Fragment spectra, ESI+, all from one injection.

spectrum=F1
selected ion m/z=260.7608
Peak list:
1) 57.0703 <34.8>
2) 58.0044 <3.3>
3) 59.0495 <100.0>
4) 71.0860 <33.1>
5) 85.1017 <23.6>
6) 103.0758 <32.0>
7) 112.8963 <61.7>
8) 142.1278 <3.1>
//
No annotation. The spectrum may be mixed. RT = 20.5 min CE 35.

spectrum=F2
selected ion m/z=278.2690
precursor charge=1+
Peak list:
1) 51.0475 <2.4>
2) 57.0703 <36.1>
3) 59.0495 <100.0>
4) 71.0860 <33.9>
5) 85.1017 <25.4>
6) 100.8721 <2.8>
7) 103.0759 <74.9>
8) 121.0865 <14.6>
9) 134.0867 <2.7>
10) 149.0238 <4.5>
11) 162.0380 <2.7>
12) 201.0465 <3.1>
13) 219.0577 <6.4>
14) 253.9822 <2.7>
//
Tentatively 1-[2-(2-methoxyethoxy)ethoxy]decane, CCCCCCCCCCOCCOCCOC or a related isomer (C15H32O3, [M+NH4]+). Likely class: Organooxygen compounds. (p = 0.52). RT = 20.5 min CE 35.
Peak assignments: 57.0703 C4H9+; 59.0495 C3H7O+; 71.0860 C5H11+; 85.1017 C6H13+; 103.0759 C5H11O2+; 121.0865 C5H13O3+
Possible structures for C15H32O3 [M+NH4]+ (probability): 1-[2-(2-methoxyethoxy)ethoxy]decane, CCCCCCCCCCOCCOCCOC: 52%; 2-(1-decoxypropan-2-yloxy)ethanol, CCCCCCCCCCOCC(C)OCCO: 4%; not listed: 44%

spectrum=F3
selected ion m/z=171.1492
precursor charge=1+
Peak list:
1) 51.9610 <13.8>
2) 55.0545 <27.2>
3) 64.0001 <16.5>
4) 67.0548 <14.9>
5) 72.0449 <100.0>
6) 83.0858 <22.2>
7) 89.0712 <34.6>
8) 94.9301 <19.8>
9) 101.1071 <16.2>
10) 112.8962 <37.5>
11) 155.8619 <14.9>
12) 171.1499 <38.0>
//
[M+H]+ of C9H18N2O; best candidate, uncertain: 3-Cyclohexyl-1,1-dimethylurea, CN(C)C(=O)NC1CCCCC1. (p = 0.59). RT = 20.6 min CE 35.
Peak assignments: 55.0545 C4H7+; 67.0548 C5H7+; 72.0449 C3H6NO+; 83.0858 C6H11+; 89.0712 C3H9N2O+; 101.1071 C5H13N2+; 171.1499 C9H19N2O+ (precursor)
Possible structures for C9H18N2O [M+H]+ (probability): 3-Cyclohexyl-1,1-dimethylurea, CN(C)C(=O)NC1CCCCC1: 59%; N,N,4,4,6-pentamethyl-5,6-dihydro-1,3-oxazin-2-amine, CC1CC(C)(C)N=C(N(C)C)O1: 5%; not listed: 36%

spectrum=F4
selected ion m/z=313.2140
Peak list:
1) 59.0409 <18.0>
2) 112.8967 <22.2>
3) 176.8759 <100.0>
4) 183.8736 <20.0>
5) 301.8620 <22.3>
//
Ion formula C16H34KO3+; adduct and structure open. This ion alone may not settle the call. Some main peaks are unassigned, so the spectrum may be mixed. RT = 20.6 min CE 35.

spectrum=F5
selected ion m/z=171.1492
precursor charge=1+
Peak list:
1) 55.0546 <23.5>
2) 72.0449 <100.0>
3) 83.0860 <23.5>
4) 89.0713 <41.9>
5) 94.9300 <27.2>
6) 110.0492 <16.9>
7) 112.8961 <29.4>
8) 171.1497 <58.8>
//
[M+H]+ of C9H18N2O; best candidate, uncertain: 3-Cyclohexyl-1,1-dimethylurea, CN(C)C(=O)NC1CCCCC1. (p = 0.60). RT = 20.5 min CE 35.
Peak assignments: 55.0546 C4H7+; 72.0449 C3H6NO+; 83.0860 C6H11+; 89.0713 C3H9N2O+; 171.1497 C9H19N2O+ (precursor)
Possible structures for C9H18N2O [M+H]+ (probability): 3-Cyclohexyl-1,1-dimethylurea, CN(C)C(=O)NC1CCCCC1: 60%; N,N,4,4,6-pentamethyl-5,6-dihydro-1,3-oxazin-2-amine, CC1CC(C)(C)N=C(N(C)C)O1: 5%; not listed: 35%

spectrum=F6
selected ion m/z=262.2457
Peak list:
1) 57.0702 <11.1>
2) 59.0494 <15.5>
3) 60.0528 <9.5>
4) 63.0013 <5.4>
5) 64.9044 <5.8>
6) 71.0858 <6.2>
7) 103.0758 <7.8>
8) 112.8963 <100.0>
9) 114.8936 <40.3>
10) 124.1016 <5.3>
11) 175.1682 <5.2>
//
Ion formula C15H33O3+; adduct and structure open. What was isolated is the M+1 isotope of that ion. RT = 20.5 min CE 35.

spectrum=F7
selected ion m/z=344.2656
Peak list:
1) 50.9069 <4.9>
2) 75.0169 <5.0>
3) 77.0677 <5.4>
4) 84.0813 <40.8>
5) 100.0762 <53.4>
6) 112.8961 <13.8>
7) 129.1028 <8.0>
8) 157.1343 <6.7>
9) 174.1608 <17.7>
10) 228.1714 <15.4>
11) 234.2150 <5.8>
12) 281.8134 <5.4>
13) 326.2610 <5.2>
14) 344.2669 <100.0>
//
No annotation. RT = 20.5 min CE 35.

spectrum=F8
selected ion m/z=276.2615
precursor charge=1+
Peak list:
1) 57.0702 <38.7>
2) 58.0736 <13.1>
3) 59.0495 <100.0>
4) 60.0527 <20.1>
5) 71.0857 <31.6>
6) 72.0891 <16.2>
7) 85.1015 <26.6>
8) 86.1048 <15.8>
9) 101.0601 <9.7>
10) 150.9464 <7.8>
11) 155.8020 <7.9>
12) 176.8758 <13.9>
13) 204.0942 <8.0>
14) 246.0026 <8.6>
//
Ion C16H35O3+, likely [M+H]+ of C16H34O3; structure open. What was isolated is the M+1 isotope of that ion. (p = 0.92). RT = 20.5 min CE 35.

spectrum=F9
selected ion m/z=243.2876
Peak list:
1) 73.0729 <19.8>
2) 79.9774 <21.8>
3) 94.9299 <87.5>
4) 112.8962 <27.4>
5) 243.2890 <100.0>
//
Ion formula C16H36N+; adduct and structure open. What was isolated is the M+1 isotope of that ion. RT = 20.5 min CE 35.

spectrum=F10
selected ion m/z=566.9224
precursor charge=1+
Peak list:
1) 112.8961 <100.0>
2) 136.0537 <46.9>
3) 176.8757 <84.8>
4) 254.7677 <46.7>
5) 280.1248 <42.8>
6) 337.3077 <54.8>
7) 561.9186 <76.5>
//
Reads as inorganic or metal-containing ion. (p = 0.65). RT = 20.5 min CE 35.

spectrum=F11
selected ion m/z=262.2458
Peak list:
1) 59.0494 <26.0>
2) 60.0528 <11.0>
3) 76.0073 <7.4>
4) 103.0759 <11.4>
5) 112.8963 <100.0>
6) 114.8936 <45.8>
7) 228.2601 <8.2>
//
Ion formula C15H33O3+; adduct and structure open. What was isolated is the M+1 isotope of that ion. RT = 20.6 min CE 35.

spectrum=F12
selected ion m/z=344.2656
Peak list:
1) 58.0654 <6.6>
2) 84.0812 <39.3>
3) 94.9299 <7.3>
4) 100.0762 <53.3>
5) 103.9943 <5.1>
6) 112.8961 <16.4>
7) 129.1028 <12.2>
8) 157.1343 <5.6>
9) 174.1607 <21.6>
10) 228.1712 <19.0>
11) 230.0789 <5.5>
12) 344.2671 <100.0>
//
Unassigned. RT = 20.5 min CE 35.

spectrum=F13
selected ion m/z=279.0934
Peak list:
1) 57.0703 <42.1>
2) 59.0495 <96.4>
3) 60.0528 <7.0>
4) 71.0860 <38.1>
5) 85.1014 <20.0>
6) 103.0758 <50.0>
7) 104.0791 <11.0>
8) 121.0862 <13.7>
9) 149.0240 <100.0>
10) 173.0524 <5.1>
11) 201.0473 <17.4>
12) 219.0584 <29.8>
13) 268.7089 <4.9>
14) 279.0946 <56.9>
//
Best ion formula, uncertain: C18H16OP+. The spectrum may be mixed. RT = 20.5 min CE 35.

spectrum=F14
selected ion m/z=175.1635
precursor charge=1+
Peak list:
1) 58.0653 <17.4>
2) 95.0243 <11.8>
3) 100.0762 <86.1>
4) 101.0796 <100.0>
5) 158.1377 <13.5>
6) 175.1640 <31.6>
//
Ion formula C8H20N3O+; adduct and structure open. What was isolated is the M+1 isotope of that ion. RT = 20.6 min CE 35.

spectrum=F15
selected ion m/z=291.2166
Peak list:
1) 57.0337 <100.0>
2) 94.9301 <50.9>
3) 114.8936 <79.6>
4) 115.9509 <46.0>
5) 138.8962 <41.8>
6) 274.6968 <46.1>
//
Best ion formula, uncertain: C15H31O5+. Some main peaks are unassigned, so the spectrum may be mixed. RT = 20.6 min CE 35.

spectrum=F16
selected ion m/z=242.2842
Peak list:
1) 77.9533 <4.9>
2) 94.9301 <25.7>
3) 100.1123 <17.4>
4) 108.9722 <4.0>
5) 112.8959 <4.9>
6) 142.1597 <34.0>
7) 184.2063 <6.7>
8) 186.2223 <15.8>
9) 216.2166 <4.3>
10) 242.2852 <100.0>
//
[M]+ of C16H36N, probably Tetrabutylammonium, CCCC[N+](CCCC)(CCCC)CCCC. Likely class: Organonitrogen compounds. (p = 0.88). RT = 20.5 min CE 35.
Peak assignments: 100.1123 C6H14N+; 142.1597 C9H20N+; 184.2063 C12H26N+; 186.2223 C12H28N+; 242.2852 C16H36N+ (precursor)
Possible structures for C16H36N [M]+ (probability): Tetrabutylammonium, CCCC[N+](CCCC)(CCCC)CCCC: 88%; not listed: 12%

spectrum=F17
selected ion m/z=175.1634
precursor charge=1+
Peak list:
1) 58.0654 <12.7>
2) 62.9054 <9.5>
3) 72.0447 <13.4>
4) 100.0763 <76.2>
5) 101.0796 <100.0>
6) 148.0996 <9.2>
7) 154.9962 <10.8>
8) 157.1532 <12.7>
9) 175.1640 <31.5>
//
Ion formula C8H20N3O+; adduct and structure open. What was isolated is the M+1 isotope of that ion. RT = 20.5 min CE 35.

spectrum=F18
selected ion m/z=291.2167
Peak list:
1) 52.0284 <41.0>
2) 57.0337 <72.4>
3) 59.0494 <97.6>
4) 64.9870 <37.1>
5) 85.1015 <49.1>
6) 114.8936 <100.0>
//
Best ion formula, uncertain: C15H31O5+. A better scan would help confirm this. (p = 0.78). RT = 20.5 min CE 35.
Peak assignments: 57.0337 C3H5O+; 59.0494 C3H7O+; 64.9870 HO4+; 85.1015 C6H13+

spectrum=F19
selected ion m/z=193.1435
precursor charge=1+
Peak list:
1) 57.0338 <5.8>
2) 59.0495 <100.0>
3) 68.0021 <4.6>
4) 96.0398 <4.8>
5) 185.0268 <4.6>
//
Ion C9H21O4+, likely [M+H]+ of C9H20O4; structure open. (p = 0.72). RT = 20.6 min CE 35.
Peak assignments: 57.0338 C3H5O+; 59.0495 C3H7O+
Possible structures for C9H20O4 [M+H]+ (probability): 2-[2-(2-hydroxypropoxy)propoxy]propan-1-ol, CC(O)COC(C)COC(C)CO: 30%; CC(CO)OCCCOCCCO (in silico): 3%; not listed: 67%

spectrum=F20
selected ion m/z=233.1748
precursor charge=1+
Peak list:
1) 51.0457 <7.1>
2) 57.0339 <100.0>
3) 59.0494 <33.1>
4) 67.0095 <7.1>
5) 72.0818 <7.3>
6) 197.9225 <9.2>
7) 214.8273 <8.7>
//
Best ion formula, uncertain: C12H25O4+. (p = 0.87). RT = 20.5 min CE 35.
Peak assignments: 57.0339 C3H5O+; 59.0494 C3H7O+
Possible structures (probability): Tetrapropylene glycol, CC(O)COC(C)COC(C)COC(C)CO as [M+H-H2O]+: 4%; CC=COCC(C)OCC(C)OCC(C)O as [M+H]+: 3%; CC=COC(C)COCC(C)OCC(C)O as [M+H]+ (in silico): 3%; 3-[3-(3-prop-2-enoxypropoxy)propoxy]propan-1-ol, C=CCOCCCOCCCOCCCO as [M+H]+: 3%; not listed: 87%

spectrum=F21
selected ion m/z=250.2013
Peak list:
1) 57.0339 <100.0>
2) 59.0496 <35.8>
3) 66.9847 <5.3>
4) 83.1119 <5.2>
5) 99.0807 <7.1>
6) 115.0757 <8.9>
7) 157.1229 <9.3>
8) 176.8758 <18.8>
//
Best ion formula, uncertain: C12H28NO4+. (p = 0.67). RT = 20.5 min CE 35.
Peak assignments: 57.0339 C3H5O+; 59.0496 C3H7O+; 99.0807 C6H11O+; 115.0757 C6H11O2+; 157.1229 C9H17O2+
Possible structures for C12H24O4 [M+NH4]+ (probability): C=CCOCC(C)OCC(C)OCC(C)O: 31%; 2-[2-(2-prop-2-enoxypropoxy)propoxy]propan-1-ol, C=CCOC(C)COC(C)COC(C)CO: 5%; not listed: 64%

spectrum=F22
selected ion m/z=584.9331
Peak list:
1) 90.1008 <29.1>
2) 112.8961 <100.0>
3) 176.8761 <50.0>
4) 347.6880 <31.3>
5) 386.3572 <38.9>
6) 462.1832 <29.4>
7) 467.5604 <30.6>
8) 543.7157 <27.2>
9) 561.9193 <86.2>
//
Reads as inorganic or metal-containing ion. (p = 0.65). RT = 20.6 min CE 35.

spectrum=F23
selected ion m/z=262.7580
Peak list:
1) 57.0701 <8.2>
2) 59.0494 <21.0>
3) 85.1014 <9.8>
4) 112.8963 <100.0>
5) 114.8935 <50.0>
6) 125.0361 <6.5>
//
Reads as inorganic or metal-containing ion. A better scan would help confirm this. (p = 0.78) The spectrum may be mixed. RT = 20.5 min CE 35.

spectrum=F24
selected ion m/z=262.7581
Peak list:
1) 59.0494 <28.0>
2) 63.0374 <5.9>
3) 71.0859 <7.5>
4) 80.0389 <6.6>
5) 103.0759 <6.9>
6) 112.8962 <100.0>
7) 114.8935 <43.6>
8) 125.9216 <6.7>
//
Reads as inorganic or metal-containing ion. A better scan would help confirm this. (p = 0.78) The spectrum may be mixed. RT = 20.6 min CE 35.

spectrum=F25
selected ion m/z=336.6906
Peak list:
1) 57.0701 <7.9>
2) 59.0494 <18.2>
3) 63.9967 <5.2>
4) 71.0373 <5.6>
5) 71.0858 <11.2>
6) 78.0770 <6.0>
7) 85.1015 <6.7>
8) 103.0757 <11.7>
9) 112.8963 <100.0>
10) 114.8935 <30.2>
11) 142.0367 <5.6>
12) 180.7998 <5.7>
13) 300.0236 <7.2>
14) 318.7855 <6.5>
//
Reads as inorganic or metal-containing ion. (p = 0.80) The spectrum may be mixed. RT = 20.6 min CE 35.

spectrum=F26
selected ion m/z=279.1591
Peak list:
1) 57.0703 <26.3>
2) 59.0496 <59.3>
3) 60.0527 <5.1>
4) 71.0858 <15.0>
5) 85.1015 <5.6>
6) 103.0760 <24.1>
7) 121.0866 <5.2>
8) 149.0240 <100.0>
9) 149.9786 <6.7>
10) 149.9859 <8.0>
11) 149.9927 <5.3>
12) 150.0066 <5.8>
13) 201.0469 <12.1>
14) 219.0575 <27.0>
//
Ion C16H23O4+, likely [M+H]+ of C16H22O4; structure open. Likely class: Benzene and substituted derivatives. (p = 0.81) The spectrum may be mixed. RT = 20.5 min CE 35.
Peak assignments: 57.0703 C4H9+; 59.0496 C3H7O+; 71.0858 C5H11+; 85.1015 C6H13+; 103.0760 C5H11O2+; 121.0866 C5H13O3+; 149.0240 C8H5O3+
Possible structures for C16H22O4 [M+H]+ (probability): Octyl hydrogen phthalate, CCCCCCCCOC(=O)c1ccccc1C(=O)O: 15%; Dibutyl phthalate, CCCCOC(=O)c1ccccc1C(=O)OCCCC: 6%; Diisobutyl phthalate, CC(C)COC(=O)c1ccccc1C(=O)OCC(C)C: 5%; not listed: 74%

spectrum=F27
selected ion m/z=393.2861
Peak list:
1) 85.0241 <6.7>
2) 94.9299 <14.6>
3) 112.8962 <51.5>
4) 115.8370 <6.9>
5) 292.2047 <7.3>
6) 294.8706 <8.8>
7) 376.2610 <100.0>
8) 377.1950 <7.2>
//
Best ion formula, uncertain: C21H37N4O3+. A better scan would help confirm this. (p = 0.77). RT = 20.6 min CE 35.
Peak assignments: 376.2610 C21H34N3O3+

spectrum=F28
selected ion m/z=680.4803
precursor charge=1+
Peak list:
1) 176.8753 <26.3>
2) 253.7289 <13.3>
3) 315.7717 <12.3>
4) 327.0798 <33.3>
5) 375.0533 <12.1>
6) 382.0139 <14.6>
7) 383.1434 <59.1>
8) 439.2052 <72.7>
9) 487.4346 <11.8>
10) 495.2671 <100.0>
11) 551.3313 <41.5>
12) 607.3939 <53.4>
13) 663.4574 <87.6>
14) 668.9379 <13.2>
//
[M+NH4]+ of C42H63O4P; best candidate, uncertain: Tris(2,4-di-tert-butylphenyl)phosphate, CC(C)(C)c1ccc(OP(=O)(Oc2ccc(C(C)(C)C)cc2C(C)(C)C)Oc2ccc(C(C)(C)C)cc2C(C)(C)C)c(C(C)(C)C)c1. (p = 0.50). RT = 20.5 min CE 35.
Peak assignments: 327.0798 C18H16O4P+; 383.1434 C22H24O4P+; 439.2052 C26H32O4P+; 495.2671 C30H40O4P+; 551.3313 C34H48O4P+; 607.3939 C38H56O4P+; 663.4574 C42H64O4P+
Possible structures for C42H63O4P [M+NH4]+ (probability): Tris(2,4-di-tert-butylphenyl)phosphate, CC(C)(C)c1ccc(OP(=O)(Oc2ccc(C(C)(C)C)cc2C(C)(C)C)Oc2ccc(C(C)(C)C)cc2C(C)(C)C)c(C(C)(C)C)c1: 50%; not listed: 50%

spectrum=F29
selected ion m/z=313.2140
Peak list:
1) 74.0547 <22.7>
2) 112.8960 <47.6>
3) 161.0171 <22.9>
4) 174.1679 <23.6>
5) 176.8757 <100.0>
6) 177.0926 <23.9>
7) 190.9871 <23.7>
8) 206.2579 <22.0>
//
Ion formula C16H34KO3+; adduct and structure open. This ion alone may not settle the call. Some main peaks are unassigned, so the spectrum may be mixed. RT = 20.5 min CE 35.

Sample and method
Species: Vibrio cholerae
Mass spectrometer: Thermo Fusion Orbitrap
Material: bacterial cells
Method: hilic pos
Strain: N16961 background
Sample: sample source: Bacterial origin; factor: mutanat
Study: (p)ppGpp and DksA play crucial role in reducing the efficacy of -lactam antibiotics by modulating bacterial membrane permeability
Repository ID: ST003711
